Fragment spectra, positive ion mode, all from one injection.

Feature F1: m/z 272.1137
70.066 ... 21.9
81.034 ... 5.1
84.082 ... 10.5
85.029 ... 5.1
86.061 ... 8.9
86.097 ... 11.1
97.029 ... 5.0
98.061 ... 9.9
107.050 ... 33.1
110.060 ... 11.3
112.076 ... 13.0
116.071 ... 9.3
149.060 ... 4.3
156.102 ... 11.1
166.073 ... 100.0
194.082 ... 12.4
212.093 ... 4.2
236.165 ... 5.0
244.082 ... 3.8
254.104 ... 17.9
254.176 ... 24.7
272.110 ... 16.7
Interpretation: Precursor loses H2O to 254.104, C6H10O5 to 110.060. By mass alone: 166.073 C6H8N5O+, 116.071 C5H10NO2+, 112.076 C6H10NO+, 110.060 C6H8NO+, 107.050 C7H7O+, 98.061 C5H8NO+, 97.029 C5H5O2+, 86.097 C5H12N+, 86.061 C4H8NO+, 85.029 C4H5O2+, 84.082 C5H10N+, 81.034 C5H5O+. Retention time: 3.8 min.

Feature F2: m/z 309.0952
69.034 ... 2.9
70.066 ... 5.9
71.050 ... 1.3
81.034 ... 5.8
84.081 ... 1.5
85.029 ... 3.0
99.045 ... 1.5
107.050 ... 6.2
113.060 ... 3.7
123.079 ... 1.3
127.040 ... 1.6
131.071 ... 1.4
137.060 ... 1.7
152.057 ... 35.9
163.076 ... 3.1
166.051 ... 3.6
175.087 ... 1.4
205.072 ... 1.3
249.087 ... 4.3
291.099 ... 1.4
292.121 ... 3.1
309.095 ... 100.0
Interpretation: By mass alone: 113.060 C6H9O2+, 107.050 C7H7O+, 85.029 C4H5O2+, 81.034 C5H5O+, 69.034 C4H5O+. Retention time: 3.8 min.

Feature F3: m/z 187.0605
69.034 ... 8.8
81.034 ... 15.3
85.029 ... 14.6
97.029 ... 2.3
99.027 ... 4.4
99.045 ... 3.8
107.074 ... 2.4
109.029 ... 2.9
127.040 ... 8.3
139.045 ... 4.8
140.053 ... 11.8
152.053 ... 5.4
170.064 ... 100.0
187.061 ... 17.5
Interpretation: Tentative composition C8H11O5+. Some main peaks are unassigned, so the spectrum may be mixed. Retention time: 3.8 min.

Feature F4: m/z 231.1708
57.071 ... 5.9 <C4H9+ loss of C7H14N2O3>
69.071 ... 6.2 <C5H9+ loss of C6H14N2O3>
72.082 ... 2.3
83.061 ... 2.6
84.045 ... 5.2 <C4H6NO+ loss of C7H17NO2>
85.029 ... 7.0 <C4H5O2+ loss of C7H18N2O>
86.097 ... 100.0 <C5H12N+ loss of C6H11NO3>
87.100 ... 7.4
102.092 ... 2.4
119.050 ... 2.1
120.045 ... 2.5
129.066 ... 6.7 <C5H9N2O2+ loss of C6H14O>
130.050 ... 13.7 <C5H8NO3+ loss of C6H15N>
147.077 ... 6.5 <C5H11N2O3+ loss of C6H12>
186.092 ... 8.7
196.076 ... 5.5
199.063 ... 3.1
214.087 ... 30.2
231.171 ... 4.3 <C11H23N2O3+ (precursor)>
Interpretation: [M+H]+ of C11H22N2O3; a weak lead is ValylIsoleucine, CCC(C)C(NC(=O)C(N)C(C)C)C(=O)O or something close to it. Likely class: Carboxylic acids and derivatives. (p = 0.54). Retention time: 3.8 min.

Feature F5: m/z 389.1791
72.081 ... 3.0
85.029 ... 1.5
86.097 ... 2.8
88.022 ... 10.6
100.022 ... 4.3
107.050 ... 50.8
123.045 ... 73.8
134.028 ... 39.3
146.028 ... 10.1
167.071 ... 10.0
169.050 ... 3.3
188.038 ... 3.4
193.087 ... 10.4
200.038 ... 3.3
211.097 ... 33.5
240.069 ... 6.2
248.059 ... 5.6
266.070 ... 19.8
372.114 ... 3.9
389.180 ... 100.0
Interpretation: By mass alone: 123.045 C7H7O2+, 107.050 C7H7O+. Retention time: 3.8 min.

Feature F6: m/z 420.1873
56.050 ... 10.6
70.066 ... 5.3
100.076 ... 5.4
107.050 ... 60.4 <C7H7O+>
108.053 ... 5.5
116.071 ... 41.0
122.072 ... 13.8
125.061 ... 20.6 <C7H9O2+>
133.098 ... 26.9
149.060 ... 6.0 <C9H9O2+>
151.039 ... 19.1 <C8H7O3+>
168.066 ... 19.0 <C8H10NO3+>
193.062 ... 27.9
195.065 ... 6.2
201.088 ... 20.0
211.072 ... 10.5
213.076 ... 100.0 <C10H13O5+>
214.079 ... 12.3
223.097 ... 17.8 <C12H15O4+ loss of C6H15NO6>
250.093 ... 13.8 <C9H16NO7+ loss of C9H14O3>
403.185 ... 48.8
420.192 ... 5.4 <C18H30NO10+ (precursor)>
Interpretation: Tentative composition C18H30NO10+. (p = 0.59). Retention time: 3.8 min.

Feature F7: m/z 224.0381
79.055 ... 4.5 <C6H7+ loss of C4H3NO3S>
81.034 ... 4.3 <C5H5O+ loss of C5H5NO2S>
93.071 ... 10.8 <C7H9+ loss of C3HNO3S>
105.070 ... 6.2 <C8H9+ loss of C2HNO3S>
107.050 ... 5.5 <C7H7O+ loss of C3H3NO2S>
120.081 ... 4.4 <C8H10N+ loss of C2O3S>
121.065 ... 7.7 <C8H9O+ loss of C2HNO2S>
146.061 ... 5.2 <C9H8NO+ loss of CH2O2S>
150.038 ... 22.6 <C8H8NS+ loss of C2H2O3>
154.087 ... 7.7
160.113 ... 26.3
165.055 ... 9.3 <C9H9O3+ loss of CHNS>
178.033 ... 100.0 <C9H8NOS+ loss of CH2O2>
178.073 ... 24.1
178.087 ... 6.5
178.123 ... 23.8
179.037 ... 13.9
183.066 ... 4.5
206.082 ... 20.7
206.118 ... 4.6
207.150 ... 5.3
224.038 ... 98.0 <C10H10NO3S+ (precursor)>
Interpretation: C10H10NO3S+; most likely C10H9NO3S as [M+H]+. No structure assigned. (p = 0.78). Retention time: 3.9 min.

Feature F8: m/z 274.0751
56.050 ... 2.6
70.066 ... 3.9
86.061 ... 2.9
109.029 ... 9.4 <C6H5O2+ loss of C5H11NO3S>
111.045 ... 2.3
123.045 ... 7.8 <C7H7O2+ loss of C4H9NO3S>
132.045 ... 3.0
133.065 ... 4.7 <C9H9O+ loss of C2H7NO4S>
137.060 ... 2.9
146.060 ... 3.1
150.038 ... 7.3 <C8H8NS+ loss of C3H8O5>
152.057 ... 9.0 <C4H10NO5+ loss of C7H6S>
152.071 ... 2.5
155.017 ... 5.8 <C7H7O2S+ loss of C4H9NO3>
167.016 ... 5.3 <C8H7O2S+ loss of C3H9NO3>
169.032 ... 6.1 <C8H9O2S+ loss of C3H7NO3>
178.033 ... 44.4 <C9H8NOS+ loss of C2H8O4>
179.036 ... 4.9
210.077 ... 4.1 <C10H12NO4+ loss of CH4OS>
224.038 ... 100.0 <C10H10NO3S+ loss of CH6O2>
225.042 ... 12.8
259.085 ... 5.5
Interpretation: Tentative composition C11H16NO5S+. (p = 0.61). Retention time: 3.9 min.

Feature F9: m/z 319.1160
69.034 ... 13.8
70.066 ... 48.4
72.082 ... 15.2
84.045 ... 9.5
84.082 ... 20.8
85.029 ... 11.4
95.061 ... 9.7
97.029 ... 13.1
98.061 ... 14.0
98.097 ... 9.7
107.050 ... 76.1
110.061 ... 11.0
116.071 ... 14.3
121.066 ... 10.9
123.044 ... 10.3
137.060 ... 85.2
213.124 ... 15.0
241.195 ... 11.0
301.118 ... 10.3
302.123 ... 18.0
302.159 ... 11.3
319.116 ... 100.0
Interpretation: By mass alone: 123.044 C7H7O2+, 121.066 C8H9O+, 116.071 C5H10NO2+, 110.061 C6H8NO+, 107.050 C7H7O+, 98.097 C6H12N+, 98.061 C5H8NO+, 97.029 C5H5O2+, 85.029 C4H5O2+, 84.082 C5H10N+, 84.045 C4H6NO+, 72.082 C4H10N+, 70.066 C4H8N+. Commonly read as 84.082 (lysine or pipecolate immonium), 70.066 (proline immonium), though other structures fit. Retention time: 3.9 min.

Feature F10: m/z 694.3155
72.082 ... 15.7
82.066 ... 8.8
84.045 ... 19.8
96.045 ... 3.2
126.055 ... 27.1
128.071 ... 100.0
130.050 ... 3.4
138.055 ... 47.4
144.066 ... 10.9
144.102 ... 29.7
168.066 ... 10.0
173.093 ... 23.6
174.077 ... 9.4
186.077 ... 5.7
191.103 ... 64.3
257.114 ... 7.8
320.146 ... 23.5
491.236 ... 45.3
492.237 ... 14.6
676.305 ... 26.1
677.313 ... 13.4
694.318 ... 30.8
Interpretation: Tentative formulas, best first: C37H45FN3O9+ (score 0.87, explains 96%). If right, neutral C37H44FN3O9, [M+H]+. If C37H45FN3O9+: peaks explained: 676.305 C37H43FN3O8+, 491.236 C29H32FN2O4+, 257.114 C11H17N2O5+, 191.103 C7H15N2O4+, 186.077 C8H12NO4+, 174.077 C7H12NO4+, 173.093 C7H13N2O3+, 168.066 C8H10NO3+, 144.102 C7H14NO2+, 144.066 C6H10NO3+, 138.055 C7H8NO2+, 128.071 C6H10NO2+, 126.055 C6H8NO2+, 84.045 C4H6NO+, 82.066 C5H8N+, 72.082 C4H10N+. Precursor loses C8H13NO5 to 491.236. Retention time: 3.9 min.

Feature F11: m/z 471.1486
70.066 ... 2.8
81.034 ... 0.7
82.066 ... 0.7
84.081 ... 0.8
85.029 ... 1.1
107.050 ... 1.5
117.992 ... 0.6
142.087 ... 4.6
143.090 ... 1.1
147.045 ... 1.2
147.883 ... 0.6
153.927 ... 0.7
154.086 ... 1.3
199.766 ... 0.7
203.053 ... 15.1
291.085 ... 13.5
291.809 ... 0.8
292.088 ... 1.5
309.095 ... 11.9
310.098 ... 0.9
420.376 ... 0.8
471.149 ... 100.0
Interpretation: Precursor loses C6H10O5 to 309.095. By mass alone: 142.087 C7H12NO2+, 107.050 C7H7O+, 85.029 C4H5O2+, 84.081 C5H10N+, 70.066 C4H8N+. Commonly read as 70.066 (proline immonium), though other structures fit. Retention time: 3.9 min.

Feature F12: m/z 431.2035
69.034 ... 2.0
107.050 ... 1.8
110.072 ... 3.1
160.100 ... 9.8 <C10H12N2+•>
161.108 ... 3.3 <C10H13N2+>
173.108 ... 5.8 <C11H13N2+>
189.103 ... 46.4 <C11H13N2O+>
190.106 ... 6.6
215.119 ... 1.6
219.113 ... 6.1 <C12H15N2O2+>
243.113 ... 1.9
279.135 ... 1.6
307.166 ... 1.6
323.161 ... 69.3 <C16H23N2O5+ loss of C3H8O4>
324.164 ... 13.0
353.172 ... 13.0 <C17H25N2O6+ loss of C2H6O3>
354.174 ... 2.6
377.170 ... 3.4
395.185 ... 2.3
413.194 ... 12.3 <C19H29N2O8+ loss of H2O>
414.198 ... 4.2
431.204 ... 100.0 <C19H31N2O9+ (precursor)>
Interpretation: Tentative composition C19H31N2O9+. (p = 0.59). Retention time: 3.9 min.

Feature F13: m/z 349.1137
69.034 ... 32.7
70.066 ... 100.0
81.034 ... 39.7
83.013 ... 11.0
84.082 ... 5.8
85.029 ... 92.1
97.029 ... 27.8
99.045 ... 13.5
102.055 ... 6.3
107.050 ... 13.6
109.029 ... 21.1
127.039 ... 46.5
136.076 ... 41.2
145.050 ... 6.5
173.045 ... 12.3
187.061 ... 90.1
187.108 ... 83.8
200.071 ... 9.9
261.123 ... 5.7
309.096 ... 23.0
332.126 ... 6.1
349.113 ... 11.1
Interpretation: Precursor loses C6H10O5 to 187.061. By mass alone: 173.045 C7H9O5+, 145.050 C6H9O4+, 136.076 C8H10NO+, 127.039 C6H7O3+, 109.029 C6H5O2+, 107.050 C7H7O+, 102.055 C4H8NO2+, 99.045 C5H7O2+, 97.029 C5H5O2+, 85.029 C4H5O2+, 84.082 C5H10N+, 83.013 C4H3O2+, 81.034 C5H5O+, 69.034 C4H5O+. Commonly read as 136.076 (tyrosine immonium), though other structures fit. Retention time: 3.9 min.

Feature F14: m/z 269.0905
70.066 ... 11.9 <C4H8N+ loss of C6H10KNO4>
79.055 ... 6.1 <C6H7+ loss of C4H11KN2O4>
81.034 ... 13.9 <C5H5O+ loss of C5H13KN2O3>
84.081 ... 6.4 <C5H10N+ loss of C5H8KNO4>
85.029 ... 13.8 <C4H5O2+ loss of C6H13KN2O2>
87.045 ... 6.3 <C4H7O2+ loss of C6H11KN2O2>
107.050 ... 100.0 <C7H7O+ loss of C3H11KN2O3>
108.045 ... 9.3 <C6H6NO+ loss of C4H12KNO3>
108.053 ... 7.0
110.060 ... 8.1 <C6H8NO+ loss of C4H10KNO3>
111.045 ... 7.8 <C6H7O2+ loss of C4H11KN2O2>
125.060 ... 11.5 <C7H9O2+ loss of C3H9KN2O2>
126.056 ... 11.6 <C6H8NO2+ loss of C4H10KNO2>
127.040 ... 8.6 <C6H7O3+ loss of C4H11KN2O>
134.061 ... 5.5 <C8H8NO+ loss of C2H10KNO3>
137.060 ... 13.6 <C8H9O2+ loss of C2H9KN2O2>
153.055 ... 34.4 <C8H9O3+ loss of C2H9KN2O>
164.071 ... 14.5 <C9H10NO2+ loss of CH8KNO2>
166.087 ... 5.6 <C9H12NO2+ loss of CH6KNO2>
195.066 ... 20.7
252.087 ... 17.3
269.091 ... 5.7 <C10H18KN2O4+ (precursor)>
Interpretation: [M+K]+ of C10H18N2O4; a weak lead is valerylglutamine, CCCCC(=O)NC(CCC(N)=O)C(=O)O or something close to it. Likely class: Carboxylic acids and derivatives. Another ion of the same compound would help confirm this. (p = 0.53). Retention time: 3.9 min.

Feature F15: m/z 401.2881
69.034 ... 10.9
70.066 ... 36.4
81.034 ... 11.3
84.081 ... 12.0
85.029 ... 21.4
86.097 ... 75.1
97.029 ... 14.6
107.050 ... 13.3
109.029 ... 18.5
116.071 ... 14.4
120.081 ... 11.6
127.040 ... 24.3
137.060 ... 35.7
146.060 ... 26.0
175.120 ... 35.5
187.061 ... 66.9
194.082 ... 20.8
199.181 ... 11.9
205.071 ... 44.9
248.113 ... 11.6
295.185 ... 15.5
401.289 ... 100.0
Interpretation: By mass alone: 146.060 C9H8NO+, 127.040 C6H7O3+, 120.081 C8H10N+, 116.071 C5H10NO2+, 109.029 C6H5O2+, 107.050 C7H7O+, 97.029 C5H5O2+, 86.097 C5H12N+, 85.029 C4H5O2+, 84.081 C5H10N+, 81.034 C5H5O+. Commonly read as 120.081 (phenylalanine immonium), 86.097 (leucine or isoleucine immonium), 84.081 (lysine or pipecolate immonium), though other structures fit. Retention time: 3.9 min.

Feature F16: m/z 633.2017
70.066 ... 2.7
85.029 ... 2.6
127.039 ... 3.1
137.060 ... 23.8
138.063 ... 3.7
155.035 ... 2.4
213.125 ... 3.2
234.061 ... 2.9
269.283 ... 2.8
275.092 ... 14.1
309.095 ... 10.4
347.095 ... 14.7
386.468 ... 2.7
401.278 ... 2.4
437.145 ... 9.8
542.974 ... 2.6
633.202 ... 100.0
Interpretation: Precursor loses C12H20O10 to 309.095. By mass alone: 155.035 C7H7O4+, 85.029 C4H5O2+, 70.066 C4H8N+. Retention time: 3.9 min.

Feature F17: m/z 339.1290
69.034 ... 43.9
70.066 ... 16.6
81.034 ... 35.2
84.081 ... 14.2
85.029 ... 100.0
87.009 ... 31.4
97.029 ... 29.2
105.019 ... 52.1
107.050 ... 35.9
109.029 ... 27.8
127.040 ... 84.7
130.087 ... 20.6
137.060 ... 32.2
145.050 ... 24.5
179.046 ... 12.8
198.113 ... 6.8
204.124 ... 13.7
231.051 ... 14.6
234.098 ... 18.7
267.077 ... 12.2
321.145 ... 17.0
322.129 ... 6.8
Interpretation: By mass alone: 145.050 C6H9O4+, 137.060 C8H9O2+, 130.087 C6H12NO2+, 127.040 C6H7O3+, 109.029 C6H5O2+, 107.050 C7H7O+, 105.019 C3H5O4+, 97.029 C5H5O2+, 85.029 C4H5O2+, 84.081 C5H10N+, 81.034 C5H5O+, 70.066 C4H8N+. Commonly read as 70.066 (proline immonium), though other structures fit. Retention time: 3.9 min.

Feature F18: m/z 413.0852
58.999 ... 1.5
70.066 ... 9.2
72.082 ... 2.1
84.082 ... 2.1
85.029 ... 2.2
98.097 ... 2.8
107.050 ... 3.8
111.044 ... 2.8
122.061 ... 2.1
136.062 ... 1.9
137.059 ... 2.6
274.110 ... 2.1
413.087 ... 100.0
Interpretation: By mass alone: 111.044 C6H7O2+, 107.050 C7H7O+, 98.097 C6H12N+, 85.029 C4H5O2+, 84.082 C5H10N+, 72.082 C4H10N+, 70.066 C4H8N+. Commonly read as 84.082 (lysine or pipecolate immonium), 70.066 (proline immonium), though other structures fit. Retention time: 3.9 min.

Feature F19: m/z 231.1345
57.071 ... 13.8 <C4H9+ loss of C6H10N2O4>
69.034 ... 2.2
69.071 ... 7.0 <C5H9+ loss of C5H10N2O4>
83.061 ... 7.2 <C4H7N2+ loss of C6H12O4>
84.045 ... 12.0 <C4H6NO+ loss of C6H13NO3>
85.029 ... 13.4 <C4H5O2+ loss of C6H14N2O2>
86.097 ... 100.0 <C5H12N+ loss of C5H7NO4>
87.100 ... 5.3
101.072 ... 4.2 <C4H9N2O+ loss of C6H10O3>
102.092 ... 5.7 <C5H12NO+ loss of C5H7NO3>
129.066 ... 15.0 <C5H9N2O2+ loss of C5H10O2>
130.050 ... 30.4 <C5H8NO3+ loss of C5H11NO>
147.077 ... 13.6 <C5H11N2O3+ loss of C5H8O>
231.136 ... 2.6 <C10H19N2O4+ (precursor)>
Interpretation: [M+H]+ of C10H18N2O4; a weak lead is valerylglutamine, CCCCC(=O)NC(CCC(N)=O)C(=O)O or something close to it. Likely class: Carboxylic acids and derivatives. (p = 0.60). Retention time: 3.9 min.
Structure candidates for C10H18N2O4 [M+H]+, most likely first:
- 0.08 valerylglutamine, CCCCC(=O)NC(CCC(N)=O)C(=O)O
- 0.04 isovalerylglutamine, CC(C)CC(=O)NC(CCC(N)=O)C(=O)O
- 0.88 none of these

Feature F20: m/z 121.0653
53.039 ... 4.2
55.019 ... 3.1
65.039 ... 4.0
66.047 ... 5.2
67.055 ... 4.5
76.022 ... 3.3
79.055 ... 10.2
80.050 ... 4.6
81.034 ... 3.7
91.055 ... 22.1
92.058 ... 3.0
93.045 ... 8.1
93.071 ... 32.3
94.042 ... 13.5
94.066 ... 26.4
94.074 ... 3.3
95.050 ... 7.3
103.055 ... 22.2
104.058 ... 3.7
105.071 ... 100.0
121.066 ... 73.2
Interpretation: Composition C8H9O+; not identified further. Retention time: 3.9 min.

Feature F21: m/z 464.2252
70.066 ... 42.8 <C4H8N+>
72.082 ... 49.0 <C4H10N+>
116.071 ... 100.0 <C5H10NO2+>
138.055 ... 18.2 <C7H8NO2+>
141.103 ... 22.5 <C7H13N2O+>
159.114 ... 13.1 <C7H15N2O2+>
186.077 ... 15.4 <C8H12NO4+>
198.113 ... 16.3 <C10H16NO3+>
204.087 ... 59.3 <C8H14NO5+>
237.124 ... 86.5 <C12H17N2O3+>
238.129 ... 13.0
265.119 ... 39.4
267.134 ... 24.0 <C13H19N2O4+ loss of C6H15NO6>
285.145 ... 60.3 <C13H21N2O5+ loss of C6H13NO5>
295.129 ... 16.7
303.156 ... 23.1 <C13H23N2O6+ loss of C6H11NO4>
331.151 ... 44.8 <C14H23N2O7+ loss of C5H11NO3>
380.182 ... 84.7 <C18H26N3O6+ loss of CH8O4>
381.186 ... 19.2
419.106 ... 51.5
446.213 ... 37.1
464.224 ... 21.0 <C19H34N3O10+ (precursor)>
Interpretation: C19H34N3O10+; most likely C19H33N3O10 as [M+H]+. No structure assigned. (p = 0.75). Retention time: 3.9 min.
Structure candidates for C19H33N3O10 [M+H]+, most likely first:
- 0.10 CC(C)C(NC(=O)C(CO)NCC(=O)C(O)C(O)C(O)CO)C(=O)N1CCCC1C(=O)O (in silico)
- 0.90 none of these

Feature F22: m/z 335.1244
70.066 ... 3.6
107.050 ... 11.0 <C7H7O+>
116.071 ... 2.7
123.045 ... 2.5
133.053 ... 7.0
137.060 ... 2.1
155.060 ... 3.6
155.072 ... 5.5 <C8H11O3+ loss of C8H8N2O3>
156.069 ... 9.1
171.077 ... 4.4 <C7H11N2O3+ loss of C9H8O3>
173.072 ... 100.0 <C10H9N2O+ loss of C6H10O5>
174.075 ... 12.4
195.077 ... 4.3 <C9H11N2O3+ loss of C7H8O3>
196.061 ... 6.4 <C9H10NO4+ loss of C7H9NO2>
213.088 ... 3.1
230.114 ... 6.1
318.155 ... 2.8
335.125 ... 35.0 <C16H19N2O6+ (precursor)>
Interpretation: C16H19N2O6+; most likely C16H18N2O6 as [M+H]+. No structure assigned. (p = 0.87). Retention time: 3.9 min.
Structure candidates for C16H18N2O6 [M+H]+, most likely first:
- 0.27 OCC1OC(ON=Cc2ccnc3ccccc23)C(O)C(O)C1O
- 0.05 OCC1OC(ON=Cc2ccc3ccccc3n2)C(O)C(O)C1O
- 0.68 none of these

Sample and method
Source: Cyrtopodium glutiniferum
MS platform: Q Exactive Plus
Study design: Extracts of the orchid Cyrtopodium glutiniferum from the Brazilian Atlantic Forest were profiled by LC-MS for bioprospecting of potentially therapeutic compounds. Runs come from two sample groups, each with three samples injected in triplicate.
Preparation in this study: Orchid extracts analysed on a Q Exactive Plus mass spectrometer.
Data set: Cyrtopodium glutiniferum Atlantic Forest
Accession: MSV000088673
